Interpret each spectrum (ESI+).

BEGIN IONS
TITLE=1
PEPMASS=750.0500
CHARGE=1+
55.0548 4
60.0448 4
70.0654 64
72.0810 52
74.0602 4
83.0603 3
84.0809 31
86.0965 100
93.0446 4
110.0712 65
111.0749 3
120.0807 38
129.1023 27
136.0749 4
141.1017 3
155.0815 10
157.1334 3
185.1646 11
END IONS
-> Small ions: 120.0807 C8H10N+, 86.0965 C5H12N+, 84.0809 C5H10N+, 72.0810 C4H10N+, 70.0654 C4H8N+. tR 2.7 min.

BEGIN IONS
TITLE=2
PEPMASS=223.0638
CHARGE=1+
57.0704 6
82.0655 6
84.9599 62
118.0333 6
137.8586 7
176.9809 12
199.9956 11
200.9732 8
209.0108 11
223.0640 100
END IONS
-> Small ions: 82.0655 C5H8N+, 57.0704 C4H9+. tR 3.4 min.

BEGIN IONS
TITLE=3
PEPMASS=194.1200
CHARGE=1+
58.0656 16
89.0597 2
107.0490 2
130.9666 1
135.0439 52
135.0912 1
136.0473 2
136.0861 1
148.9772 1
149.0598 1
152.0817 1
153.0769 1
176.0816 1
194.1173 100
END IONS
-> C11H16NO2+; most likely C11H15NO2 as [M+H]+. No structure assigned. tR 6.1 min.
Structure candidates for C11H15NO2 [M+H]+, most likely first: Butyl 4-aminobenzoate, CCCCOC(=O)c1ccc(N)cc1: 0.18; pentyl pyridine-4-carboxylate, CCCCCOC(=O)c1ccncc1: 0.04; none of these: 0.78
Peak assignments: 194.1173 C11H16NO2+ precursor; 135.0439 C8H7O2+; 107.0490 C7H7O+; 58.0656 C3H8N+

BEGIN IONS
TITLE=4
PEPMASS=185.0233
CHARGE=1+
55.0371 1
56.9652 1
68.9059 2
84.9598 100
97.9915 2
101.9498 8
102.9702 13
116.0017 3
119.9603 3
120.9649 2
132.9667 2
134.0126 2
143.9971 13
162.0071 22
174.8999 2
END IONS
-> Probably not a sample metabolite as such: calcium adduct ion, CaC5H9N2O3+. tR 7.6 min.

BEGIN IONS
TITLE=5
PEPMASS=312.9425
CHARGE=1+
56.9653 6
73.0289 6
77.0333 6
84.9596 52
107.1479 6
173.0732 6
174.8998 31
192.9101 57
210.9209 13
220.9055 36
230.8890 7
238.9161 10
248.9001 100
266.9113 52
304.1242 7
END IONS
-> Reads as inorganic or metal-containing ion. tR 8.3 min.

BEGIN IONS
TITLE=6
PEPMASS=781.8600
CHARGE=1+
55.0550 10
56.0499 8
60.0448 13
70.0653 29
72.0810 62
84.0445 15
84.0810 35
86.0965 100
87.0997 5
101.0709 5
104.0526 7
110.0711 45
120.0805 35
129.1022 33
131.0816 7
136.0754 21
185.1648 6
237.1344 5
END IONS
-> Small ions: 131.0816 C5H11N2O2+, 120.0805 C8H10N+, 110.0711 C5H8N3+, 101.0709 C4H9N2O+, 86.0965 C5H12N+, 84.0810 C5H10N+, 84.0445 C4H6NO+, 72.0810 C4H10N+, 70.0653 C4H8N+, 60.0448 C2H6NO+, 56.0499 C3H6N+, 55.0550 C4H7+. tR 9.6 min.

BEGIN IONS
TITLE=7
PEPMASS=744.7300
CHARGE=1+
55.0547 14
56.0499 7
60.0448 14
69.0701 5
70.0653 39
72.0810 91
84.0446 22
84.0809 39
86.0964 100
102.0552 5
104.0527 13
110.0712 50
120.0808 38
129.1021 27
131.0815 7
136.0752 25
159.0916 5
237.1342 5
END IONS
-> Small ions: 159.0916 C10H11N2+, 131.0815 C5H11N2O2+, 120.0808 C8H10N+, 102.0552 C4H8NO2+, 86.0964 C5H12N+, 84.0809 C5H10N+, 84.0446 C4H6NO+, 72.0810 C4H10N+, 70.0653 C4H8N+, 60.0448 C2H6NO+, 56.0499 C3H6N+, 55.0547 C4H7+. tR 9.6 min.

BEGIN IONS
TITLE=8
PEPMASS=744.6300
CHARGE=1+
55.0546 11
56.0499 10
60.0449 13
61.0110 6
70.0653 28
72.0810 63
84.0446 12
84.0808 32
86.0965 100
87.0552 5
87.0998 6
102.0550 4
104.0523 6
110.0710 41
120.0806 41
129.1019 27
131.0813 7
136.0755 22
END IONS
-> Small ions: 131.0813 C5H11N2O2+, 120.0806 C8H10N+, 110.0710 C5H8N3+, 86.0965 C5H12N+, 84.0808 C5H10N+, 84.0446 C4H6NO+, 72.0810 C4H10N+, 70.0653 C4H8N+, 60.0449 C2H6NO+, 56.0499 C3H6N+, 55.0546 C4H7+. tR 9.6 min.

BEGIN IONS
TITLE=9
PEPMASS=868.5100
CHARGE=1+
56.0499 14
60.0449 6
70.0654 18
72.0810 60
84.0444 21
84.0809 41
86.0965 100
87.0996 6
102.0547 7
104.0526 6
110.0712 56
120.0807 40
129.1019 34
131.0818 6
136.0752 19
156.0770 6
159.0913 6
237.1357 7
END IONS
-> Small ions: 159.0913 C10H11N2+, 120.0807 C8H10N+, 102.0547 C4H8NO2+, 86.0965 C5H12N+, 84.0809 C5H10N+, 84.0444 C4H6NO+, 72.0810 C4H10N+, 70.0654 C4H8N+, 60.0449 C2H6NO+, 56.0499 C3H6N+. tR 9.7 min.

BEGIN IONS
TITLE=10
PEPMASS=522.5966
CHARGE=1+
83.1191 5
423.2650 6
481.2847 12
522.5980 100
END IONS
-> Ion formula C36H76N+; adduct and structure open. tR 10.7 min.

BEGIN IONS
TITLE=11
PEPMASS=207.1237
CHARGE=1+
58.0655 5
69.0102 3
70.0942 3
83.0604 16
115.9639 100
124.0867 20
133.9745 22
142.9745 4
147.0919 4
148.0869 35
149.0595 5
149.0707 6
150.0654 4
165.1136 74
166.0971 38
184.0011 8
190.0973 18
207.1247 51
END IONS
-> Ion formula C10H15N4O+; adduct and structure open. tR 11.2 min.
Peak assignments: 207.1247 C10H15N4O+ precursor; 190.0973 C10H12N3O+; 166.0971 C8H12N3O+; 165.1136 C8H13N4+; 149.0707 C8H9N2O+; 148.0869 C8H10N3+; 124.0867 C6H10N3+; 83.0604 C4H7N2+; 58.0655 C3H8N+

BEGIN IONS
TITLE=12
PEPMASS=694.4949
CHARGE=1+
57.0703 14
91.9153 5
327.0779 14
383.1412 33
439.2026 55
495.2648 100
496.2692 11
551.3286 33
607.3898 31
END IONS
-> Small ions: 57.0703 C4H9+. Candidate ion formulas, none certain: C43H69NO4P+, score 0.11. tR 13.0 min.

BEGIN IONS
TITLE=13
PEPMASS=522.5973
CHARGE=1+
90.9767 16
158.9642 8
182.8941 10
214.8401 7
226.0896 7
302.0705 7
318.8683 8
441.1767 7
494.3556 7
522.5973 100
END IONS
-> Tentative composition C36H76N+. tR 14.1 min.

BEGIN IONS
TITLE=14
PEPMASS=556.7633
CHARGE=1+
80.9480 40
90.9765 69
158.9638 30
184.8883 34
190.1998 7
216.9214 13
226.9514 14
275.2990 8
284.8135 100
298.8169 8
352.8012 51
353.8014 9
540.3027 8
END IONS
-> Reads as inorganic or metal-containing ion. tR 14.1 min.

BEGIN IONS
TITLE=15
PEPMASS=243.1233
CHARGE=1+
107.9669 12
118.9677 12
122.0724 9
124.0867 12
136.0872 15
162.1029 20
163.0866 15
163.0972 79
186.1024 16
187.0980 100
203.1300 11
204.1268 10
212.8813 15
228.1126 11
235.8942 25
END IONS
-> Candidate ion formulas, none certain: C13H15N4O+, score 0.83. If right, neutral C13H14N4O, [M+H]+. Assuming C13H15N4O+: main product ions: 187.0980 C10H11N4+, 186.1024 C11H12N3+, 163.0972 C8H11N4+, 163.0866 C9H11N2O+, 162.1029 C9H12N3+, 136.0872 C7H10N3+, 124.0867 C6H10N3+. tR 14.2 min.

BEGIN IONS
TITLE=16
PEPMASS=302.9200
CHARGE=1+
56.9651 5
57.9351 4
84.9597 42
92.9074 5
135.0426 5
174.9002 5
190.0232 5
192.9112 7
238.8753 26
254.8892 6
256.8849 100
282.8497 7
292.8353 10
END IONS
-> Reads as inorganic or metal-containing ion. tR 15.1 min.

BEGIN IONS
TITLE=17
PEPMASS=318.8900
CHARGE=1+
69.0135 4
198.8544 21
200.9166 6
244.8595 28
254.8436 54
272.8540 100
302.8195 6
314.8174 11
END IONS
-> Reads as inorganic or metal-containing ion. tR 15.3 min.

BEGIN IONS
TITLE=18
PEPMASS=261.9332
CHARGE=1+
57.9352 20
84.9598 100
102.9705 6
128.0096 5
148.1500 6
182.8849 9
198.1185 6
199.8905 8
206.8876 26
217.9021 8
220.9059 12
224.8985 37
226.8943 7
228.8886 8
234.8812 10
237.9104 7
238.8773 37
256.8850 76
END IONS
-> Reads as inorganic or metal-containing ion. tR 15.5 min.

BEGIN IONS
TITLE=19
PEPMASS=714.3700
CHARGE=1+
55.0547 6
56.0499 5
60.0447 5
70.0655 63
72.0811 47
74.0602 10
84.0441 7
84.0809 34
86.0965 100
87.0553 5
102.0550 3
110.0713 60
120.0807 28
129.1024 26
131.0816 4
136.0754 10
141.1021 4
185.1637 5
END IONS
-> Small ions: 129.1024 C6H13N2O+, 120.0807 C8H10N+, 86.0965 C5H12N+, 84.0809 C5H10N+, 84.0441 C4H6NO+, 74.0602 C3H8NO+, 72.0811 C4H10N+, 70.0655 C4H8N+, 56.0499 C3H6N+, 55.0547 C4H7+. tR 15.7 min.

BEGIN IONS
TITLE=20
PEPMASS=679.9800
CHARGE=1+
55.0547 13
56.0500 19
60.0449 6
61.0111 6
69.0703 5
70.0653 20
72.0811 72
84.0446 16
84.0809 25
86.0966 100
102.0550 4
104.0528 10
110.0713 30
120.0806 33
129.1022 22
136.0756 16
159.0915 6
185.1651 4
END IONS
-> Small ions: 159.0915 C10H11N2+, 120.0806 C8H10N+, 86.0966 C5H12N+, 84.0809 C5H10N+, 84.0446 C4H6NO+, 72.0811 C4H10N+, 70.0653 C4H8N+, 69.0703 C5H9+, 60.0449 C2H6NO+, 56.0500 C3H6N+, 55.0547 C4H7+. tR 15.7 min.

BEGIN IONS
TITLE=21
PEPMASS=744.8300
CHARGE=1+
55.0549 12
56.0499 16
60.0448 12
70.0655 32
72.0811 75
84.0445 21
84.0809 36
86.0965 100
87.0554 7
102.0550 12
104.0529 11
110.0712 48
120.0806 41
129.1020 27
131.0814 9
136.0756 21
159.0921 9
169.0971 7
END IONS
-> Small ions: 131.0814 C5H11N2O2+, 120.0806 C8H10N+, 102.0550 C4H8NO2+, 87.0554 C3H7N2O+, 86.0965 C5H12N+, 84.0809 C5H10N+, 84.0445 C4H6NO+, 72.0811 C4H10N+, 70.0655 C4H8N+, 60.0448 C2H6NO+, 56.0499 C3H6N+, 55.0549 C4H7+. tR 15.7 min.

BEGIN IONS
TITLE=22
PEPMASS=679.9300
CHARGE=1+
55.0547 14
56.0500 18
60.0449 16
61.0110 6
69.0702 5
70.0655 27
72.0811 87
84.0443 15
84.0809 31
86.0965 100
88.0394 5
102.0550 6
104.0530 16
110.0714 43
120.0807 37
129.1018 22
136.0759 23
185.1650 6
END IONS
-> Small ions: 136.0759 C8H10NO+, 120.0807 C8H10N+, 102.0550 C4H8NO2+, 86.0965 C5H12N+, 84.0809 C5H10N+, 84.0443 C4H6NO+, 72.0811 C4H10N+, 70.0655 C4H8N+, 60.0449 C2H6NO+, 56.0500 C3H6N+, 55.0547 C4H7+. tR 15.7 min.

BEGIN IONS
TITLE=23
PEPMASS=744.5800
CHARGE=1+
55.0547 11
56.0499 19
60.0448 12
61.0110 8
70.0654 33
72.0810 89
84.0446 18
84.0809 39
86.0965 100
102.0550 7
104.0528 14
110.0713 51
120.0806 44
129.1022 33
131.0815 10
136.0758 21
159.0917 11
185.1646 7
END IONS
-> Small ions: 159.0917 C10H11N2+, 131.0815 C5H11N2O2+, 120.0806 C8H10N+, 102.0550 C4H8NO2+, 86.0965 C5H12N+, 84.0809 C5H10N+, 84.0446 C4H6NO+, 72.0810 C4H10N+, 70.0654 C4H8N+, 60.0448 C2H6NO+, 56.0499 C3H6N+, 55.0547 C4H7+. tR 15.8 min.

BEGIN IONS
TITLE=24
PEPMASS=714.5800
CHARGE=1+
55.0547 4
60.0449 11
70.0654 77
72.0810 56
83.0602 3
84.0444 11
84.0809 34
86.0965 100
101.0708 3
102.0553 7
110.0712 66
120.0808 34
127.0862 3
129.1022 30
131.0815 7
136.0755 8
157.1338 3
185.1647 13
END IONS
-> Small ions: 131.0815 C5H11N2O2+, 120.0808 C8H10N+, 102.0553 C4H8NO2+, 86.0965 C5H12N+, 84.0809 C5H10N+, 84.0444 C4H6NO+, 72.0810 C4H10N+, 70.0654 C4H8N+, 60.0449 C2H6NO+. tR 15.8 min.

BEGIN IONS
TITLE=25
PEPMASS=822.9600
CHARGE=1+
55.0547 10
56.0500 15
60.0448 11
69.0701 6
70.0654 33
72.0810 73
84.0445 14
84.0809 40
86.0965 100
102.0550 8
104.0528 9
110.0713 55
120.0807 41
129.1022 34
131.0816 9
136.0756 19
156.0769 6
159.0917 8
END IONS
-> Small ions: 159.0917 C10H11N2+, 131.0816 C5H11N2O2+, 120.0807 C8H10N+, 102.0550 C4H8NO2+, 86.0965 C5H12N+, 84.0809 C5H10N+, 84.0445 C4H6NO+, 72.0810 C4H10N+, 70.0654 C4H8N+, 69.0701 C5H9+, 60.0448 C2H6NO+, 56.0500 C3H6N+, 55.0547 C4H7+. tR 15.8 min.

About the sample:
Acquired on: Q Exactive
This injection: run type: blank
Project: ABX 3D Mouse Plates 22-28
Keywords: 3DMouse
